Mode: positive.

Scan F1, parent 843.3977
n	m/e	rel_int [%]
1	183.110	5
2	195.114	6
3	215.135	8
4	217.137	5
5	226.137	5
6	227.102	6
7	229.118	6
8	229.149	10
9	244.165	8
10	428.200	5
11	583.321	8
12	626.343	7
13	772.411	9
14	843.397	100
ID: Tentative composition C41H56N8NaO10+. This ion alone may not settle the call. Confidence 0.62. It comes off at 278 s.

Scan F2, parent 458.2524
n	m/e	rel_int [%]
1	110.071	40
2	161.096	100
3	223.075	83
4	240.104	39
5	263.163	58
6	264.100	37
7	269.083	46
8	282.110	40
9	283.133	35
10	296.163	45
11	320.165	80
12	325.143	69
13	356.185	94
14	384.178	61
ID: Likely formula C26H35NO6 ([M+H]+, ion C26H36NO6+). Confidence 0.87. It comes off at 282 s.
Annotated peaks: 161.096: C11H13O+; 223.075: C15H11O2+; 240.104: C15H14NO2+; 263.163: C16H23O3+; 269.083: C16H13O4+; 283.133: C18H19O3+; 296.163: C19H22NO2+; 325.143: C20H21O4+; 356.185: C21H26NO4+; 384.178: C22H26NO5+ (loss of C4H10O)

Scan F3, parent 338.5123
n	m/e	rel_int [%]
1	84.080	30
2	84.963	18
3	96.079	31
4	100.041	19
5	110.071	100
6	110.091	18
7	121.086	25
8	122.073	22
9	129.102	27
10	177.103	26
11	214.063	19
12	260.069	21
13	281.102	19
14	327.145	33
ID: Fragments with one fitting formula: 100.041 C4H6NO2+, 84.080 C5H10N+. Commonly read as 84.080 (lysine or pipecolate immonium), though other structures fit. It comes off at 283 s.

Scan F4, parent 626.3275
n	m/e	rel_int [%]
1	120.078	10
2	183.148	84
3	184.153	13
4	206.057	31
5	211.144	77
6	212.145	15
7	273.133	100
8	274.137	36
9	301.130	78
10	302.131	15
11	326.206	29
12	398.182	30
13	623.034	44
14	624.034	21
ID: Likely formula C31H43N7O7 ([M+H]+, ion C31H44N7O7+). Confidence 0.83. It comes off at 285 s.
Annotated peaks: 183.148: C10H19N2O+; 206.057: C9H8N3O3+; 211.144: C11H19N2O2+

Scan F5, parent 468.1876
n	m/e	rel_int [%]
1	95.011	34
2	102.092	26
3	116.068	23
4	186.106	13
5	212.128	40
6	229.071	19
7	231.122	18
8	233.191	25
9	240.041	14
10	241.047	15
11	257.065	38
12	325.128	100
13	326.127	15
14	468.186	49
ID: Unknown. It comes off at 288 s.

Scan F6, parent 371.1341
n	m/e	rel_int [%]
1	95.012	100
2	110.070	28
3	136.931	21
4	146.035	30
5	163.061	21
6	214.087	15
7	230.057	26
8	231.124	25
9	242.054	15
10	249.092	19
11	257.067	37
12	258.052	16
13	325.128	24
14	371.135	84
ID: Mass differences fit CH2O2 to 325.128. It comes off at 289 s.

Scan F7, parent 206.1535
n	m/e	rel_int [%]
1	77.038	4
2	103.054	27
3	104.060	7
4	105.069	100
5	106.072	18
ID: The ion is C13H20NO+. This scan alone may not settle the call. Confidence 0.98. It comes off at 293 s.
Annotated peaks: 77.038: C6H5+; 103.054: C8H7+; 105.069: C8H9+

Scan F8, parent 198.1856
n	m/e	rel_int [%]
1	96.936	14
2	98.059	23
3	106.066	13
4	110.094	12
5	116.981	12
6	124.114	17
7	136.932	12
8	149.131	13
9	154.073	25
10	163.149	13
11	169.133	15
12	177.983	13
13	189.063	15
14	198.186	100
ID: Tentative composition C12H24NO+. Some main peaks are unassigned, so the spectrum may be mixed. It comes off at 300 s.

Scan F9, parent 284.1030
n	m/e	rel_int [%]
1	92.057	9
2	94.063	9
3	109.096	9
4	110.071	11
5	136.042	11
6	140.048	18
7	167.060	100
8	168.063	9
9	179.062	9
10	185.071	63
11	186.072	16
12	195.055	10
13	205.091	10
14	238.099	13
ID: Tentatively 2-(9H-pyrido[3,4-b]indole-3-carbonylamino)propanoic acid, CC(NC(=O)c1cc2c(cn1)[nH]c1ccccc12)C(=O)O (C15H13N3O3, [M+H]+). Confidence 0.69. It comes off at 302 s.
Annotated peaks: 94.063: C6H8N+; 110.071: C5H8N3+; 167.060: C11H7N2+; 179.062: C12H7N2+; 185.071: C11H9N2O+ (loss of C4H5NO2); 195.055: C12H7N2O+ (loss of C3H7NO2); 238.099: C14H12N3O+ (loss of CH2O2)
Ranked candidates for C15H13N3O3 [M+H]+: 2-(9H-pyrido[3,4-b]indole-3-carbonylamino)propanoic acid, CC(NC(=O)c1cc2c(cn1)[nH]c1ccccc12)C(=O)O (0.69); something else (0.31)

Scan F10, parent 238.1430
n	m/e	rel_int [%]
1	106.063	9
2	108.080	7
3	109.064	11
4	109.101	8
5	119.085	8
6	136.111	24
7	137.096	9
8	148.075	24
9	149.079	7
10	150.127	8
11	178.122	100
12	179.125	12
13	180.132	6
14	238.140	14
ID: Likely formula C13H19NO3 ([M+H]+, ion C13H20NO3+). Confidence 0.79. It comes off at 304 s.
Annotated peaks: 108.080: C7H10N+; 109.064: C7H9O+; 109.101: C8H13+; 119.085: C9H11+; 136.111: C9H14N+; 137.096: C9H13O+; 148.075: C9H10NO+ (loss of C4H10O2); 150.127: C10H16N+ (loss of C3H4O3); 178.122: C11H16NO+ (loss of C2H4O2)

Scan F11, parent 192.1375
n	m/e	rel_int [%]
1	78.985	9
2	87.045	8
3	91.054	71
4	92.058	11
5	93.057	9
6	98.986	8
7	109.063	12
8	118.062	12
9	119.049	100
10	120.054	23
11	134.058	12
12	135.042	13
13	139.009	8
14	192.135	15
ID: Tentatively DEET, CCN(CC)C(=O)c1cccc(C)c1 (C12H17NO, [M+H]+). Likely class: Benzene and substituted derivatives. Confidence 0.57. It comes off at 311 s.
Annotated peaks: 91.054: C7H7+; 109.063: C7H9O+ (loss of C5H9N); 119.049: C8H7O+ (loss of C4H11N); 134.058: C8H8NO+ (loss of C4H10)
Ranked candidates for C12H17NO [M+H]+: DEET, CCN(CC)C(=O)c1cccc(C)c1 (0.57); N,N-diethyl-2-methylbenzamide, CCN(CC)C(=O)c1ccccc1C (0.03); something else (0.40)

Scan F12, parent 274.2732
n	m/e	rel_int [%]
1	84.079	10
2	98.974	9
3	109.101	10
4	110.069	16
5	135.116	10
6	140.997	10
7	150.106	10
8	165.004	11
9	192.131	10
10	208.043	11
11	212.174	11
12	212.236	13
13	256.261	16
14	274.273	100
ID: Tentative composition C16H36NO2+. This scan alone may not settle the call. It comes off at 316 s.

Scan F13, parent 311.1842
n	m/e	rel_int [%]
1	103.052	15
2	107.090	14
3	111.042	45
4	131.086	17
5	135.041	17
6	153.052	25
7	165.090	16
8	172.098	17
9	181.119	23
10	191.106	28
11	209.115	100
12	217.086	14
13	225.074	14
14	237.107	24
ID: Tentative composition C17H27O5+. This scan alone may not settle the call. Some main peaks are unassigned, so the spectrum may be mixed. It comes off at 338 s.

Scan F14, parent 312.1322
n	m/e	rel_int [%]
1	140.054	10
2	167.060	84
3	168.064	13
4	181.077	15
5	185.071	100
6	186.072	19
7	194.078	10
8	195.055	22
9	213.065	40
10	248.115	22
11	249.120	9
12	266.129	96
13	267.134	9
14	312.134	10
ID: Tentatively CC(C)C(NC(=O)c1cc2c(cn1)[nH]c1ccccc12)C(=O)O (C17H17N3O3, [M+H]+). Confidence 0.55. It comes off at 343 s.
Annotated peaks: 167.060: C11H7N2+; 181.077: C12H9N2+; 185.071: C11H9N2O+; 195.055: C12H7N2O+; 213.065: C12H9N2O2+ (loss of C5H9NO); 266.129: C16H16N3O+ (loss of CH2O2); 312.134: C17H18N3O3+ precursor
Ranked candidates for C17H17N3O3 [M+H]+: CC(C)C(NC(=O)c1cc2c(cn1)[nH]c1ccccc12)C(=O)O (0.55); CC(C)C(NC(=O)c1nccc2c1[nH]c1ccccc12)C(=O)O (in silico) (0.05); something else (0.40)

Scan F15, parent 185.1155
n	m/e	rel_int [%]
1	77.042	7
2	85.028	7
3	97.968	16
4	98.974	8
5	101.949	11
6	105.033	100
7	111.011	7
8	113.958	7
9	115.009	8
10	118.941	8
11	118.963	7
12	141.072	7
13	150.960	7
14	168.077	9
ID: Ranked ion formulas (unconfirmed): C10H17O3+ 0.08. It comes off at 347 s.

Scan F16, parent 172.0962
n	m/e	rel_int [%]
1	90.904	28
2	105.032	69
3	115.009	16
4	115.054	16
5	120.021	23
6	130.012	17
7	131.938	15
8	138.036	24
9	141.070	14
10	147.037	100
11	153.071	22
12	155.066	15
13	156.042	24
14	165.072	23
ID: Tentative composition C8H14NO3+. This scan alone may not settle the call. Some main peaks are unassigned, so the spectrum may be mixed. It comes off at 351 s.

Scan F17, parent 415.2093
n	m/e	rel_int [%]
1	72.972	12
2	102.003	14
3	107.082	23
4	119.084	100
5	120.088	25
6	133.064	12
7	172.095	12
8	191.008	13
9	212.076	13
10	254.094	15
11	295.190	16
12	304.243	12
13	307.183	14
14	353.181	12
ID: Tentative composition C22H32NaO6+. This scan alone may not settle the call. It comes off at 362 s.

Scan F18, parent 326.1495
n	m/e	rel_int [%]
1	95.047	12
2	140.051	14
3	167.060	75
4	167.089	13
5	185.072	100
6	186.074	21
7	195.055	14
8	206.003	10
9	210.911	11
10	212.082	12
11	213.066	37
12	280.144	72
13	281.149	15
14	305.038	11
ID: Likely formula C18H19N3O3 ([M+H]+, ion C18H20N3O3+). Confidence 0.86. It comes off at 366 s.
Annotated peaks: 140.051: C10H6N+; 167.060: C11H7N2+; 185.072: C11H9N2O+; 195.055: C12H7N2O+; 212.082: C12H10N3O+; 213.066: C12H9N2O2+; 280.144: C17H18N3O+ (loss of CH2O2)

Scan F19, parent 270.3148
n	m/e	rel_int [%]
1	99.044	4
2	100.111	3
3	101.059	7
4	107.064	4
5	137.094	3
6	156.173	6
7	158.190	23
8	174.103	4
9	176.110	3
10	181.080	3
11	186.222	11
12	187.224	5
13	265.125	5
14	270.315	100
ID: Tentative composition C18H40N+. It comes off at 368 s.

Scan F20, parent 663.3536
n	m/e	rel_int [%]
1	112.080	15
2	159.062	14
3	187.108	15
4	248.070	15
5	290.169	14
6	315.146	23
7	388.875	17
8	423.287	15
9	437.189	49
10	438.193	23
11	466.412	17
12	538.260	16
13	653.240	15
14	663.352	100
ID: The ion is C30H56NaO14+. This ion alone may not settle the call. It comes off at 371 s.

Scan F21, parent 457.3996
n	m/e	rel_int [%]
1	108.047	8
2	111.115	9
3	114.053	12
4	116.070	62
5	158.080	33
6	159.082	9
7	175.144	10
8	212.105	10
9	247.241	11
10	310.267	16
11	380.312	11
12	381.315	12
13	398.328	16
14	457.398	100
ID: Mass differences fit C3H9N to 398.328. Fragments with one fitting formula: 116.070 C5H10NO2+. Ranked ion formulas (unconfirmed): C26H53N2O4+ 0.15. It comes off at 385 s.

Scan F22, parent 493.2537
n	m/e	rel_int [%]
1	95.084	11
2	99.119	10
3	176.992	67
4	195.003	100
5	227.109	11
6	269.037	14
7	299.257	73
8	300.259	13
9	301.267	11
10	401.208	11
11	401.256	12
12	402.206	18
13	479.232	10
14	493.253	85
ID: Probably LPG 15:0, C21H43O9P, as [M+Na]+. Confidence 0.75. It comes off at 387 s.
Annotated peaks: 176.992: C3H7NaO5P+; 195.003: C3H9NaO6P+; 227.109: C15H15O2+; 299.257: C18H35O3+; 493.253: C21H43NaO9P+ precursor

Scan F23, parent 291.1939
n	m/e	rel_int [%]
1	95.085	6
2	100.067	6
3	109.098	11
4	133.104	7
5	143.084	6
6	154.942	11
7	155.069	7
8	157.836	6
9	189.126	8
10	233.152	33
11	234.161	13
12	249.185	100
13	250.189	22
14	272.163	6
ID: Tentative composition C18H27O3+. Confidence 0.87. It comes off at 389 s.
Annotated peaks: 95.085: C7H11+; 143.084: C11H11+; 155.069: C8H11O3+; 189.126: C13H17O+; 233.152: C15H21O2+ (loss of C3H6O); 249.185: C16H25O2+ (loss of C2H2O)

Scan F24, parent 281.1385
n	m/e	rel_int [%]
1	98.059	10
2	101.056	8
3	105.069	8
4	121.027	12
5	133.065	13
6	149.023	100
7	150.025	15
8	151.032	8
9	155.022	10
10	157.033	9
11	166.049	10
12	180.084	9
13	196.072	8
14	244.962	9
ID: Likely formula C15H20O5 ([M+H]+, ion C15H21O5+). Confidence 0.72. It comes off at 391 s.
Annotated peaks: 105.069: C8H9+; 121.027: C7H5O2+; 133.065: C9H9O+; 149.023: C8H5O3+

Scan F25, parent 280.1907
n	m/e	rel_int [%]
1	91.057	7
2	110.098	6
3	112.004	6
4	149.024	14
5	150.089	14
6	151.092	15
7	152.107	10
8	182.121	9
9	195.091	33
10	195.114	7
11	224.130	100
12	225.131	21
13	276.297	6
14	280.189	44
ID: Likely formula C16H25NO3 ([M+H]+, ion C16H26NO3+). Confidence 0.74. It comes off at 399 s.
Annotated peaks: 110.098: C7H12N+; 112.004: C4H2NO3+; 149.024: C8H5O3+; 152.107: C9H14NO+; 224.130: C12H18NO3+ (loss of C4H8); 280.189: C16H26NO3+ precursor

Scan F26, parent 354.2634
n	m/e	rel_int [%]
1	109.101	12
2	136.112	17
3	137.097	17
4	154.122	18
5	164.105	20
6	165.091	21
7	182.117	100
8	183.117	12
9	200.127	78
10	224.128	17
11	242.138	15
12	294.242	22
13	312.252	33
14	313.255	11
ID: Likely formula C20H35NO4 ([M+H]+, ion C20H36NO4+). Confidence 0.76. It comes off at 405 s.
Annotated peaks: 109.101: C8H13+; 136.112: C9H14N+; 137.097: C9H13O+; 154.122: C9H16NO+; 165.091: C10H13O2+; 182.117: C10H16NO2+; 183.117: C14H15+; 200.127: C10H18NO3+; 224.128: C12H18NO3+; 242.138: C12H20NO4+; 294.242: C18H32NO2+ (loss of C2H4O2); 312.252: C18H34NO3+ (loss of C2H2O)
Ranked candidates for C20H35NO4 [M+H]+: CCCCCCCCCC(=O)OC1CC2CC(OC(C)=O)C(C1)N2C (0.05); CCCCCCCCCC(=O)N1C(=O)C(C(C)O)=C(O)C1CC(C)C (in silico) (0.05); something else (0.90)

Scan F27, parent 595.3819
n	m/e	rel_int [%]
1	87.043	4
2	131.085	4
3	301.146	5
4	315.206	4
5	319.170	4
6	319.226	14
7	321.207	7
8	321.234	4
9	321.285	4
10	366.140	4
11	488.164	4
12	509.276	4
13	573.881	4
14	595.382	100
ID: Tentative composition C31H56NaO9+. This ion alone may not settle the call. Confidence 0.60. It comes off at 434 s.
Annotated peaks: 87.043: C4H7O2+; 509.276: C25H42NaO9+ (loss of C6H14); 595.382: C31H56NaO9+ precursor

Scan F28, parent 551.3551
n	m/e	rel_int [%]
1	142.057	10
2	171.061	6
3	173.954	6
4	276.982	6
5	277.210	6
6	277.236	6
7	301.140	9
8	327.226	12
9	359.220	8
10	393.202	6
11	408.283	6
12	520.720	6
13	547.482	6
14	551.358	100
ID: Tentative composition C29H52NaO8+. This ion alone may not settle the call. It comes off at 436 s.

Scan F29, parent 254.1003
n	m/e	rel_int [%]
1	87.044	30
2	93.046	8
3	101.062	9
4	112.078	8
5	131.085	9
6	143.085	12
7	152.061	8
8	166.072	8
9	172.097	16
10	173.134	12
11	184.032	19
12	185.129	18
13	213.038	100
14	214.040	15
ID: Fragments with one fitting formula: 87.044 C4H7O2+. It comes off at 445 s.

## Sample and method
Source given for the study: environmental samples
Acquired on: maXis
Preparation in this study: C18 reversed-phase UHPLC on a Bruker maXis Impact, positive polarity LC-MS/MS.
Material: bacterial isolate
Setting: cave
Title: Cave Bacteria Metabolic Profiling
Tags: Cave Bacteria
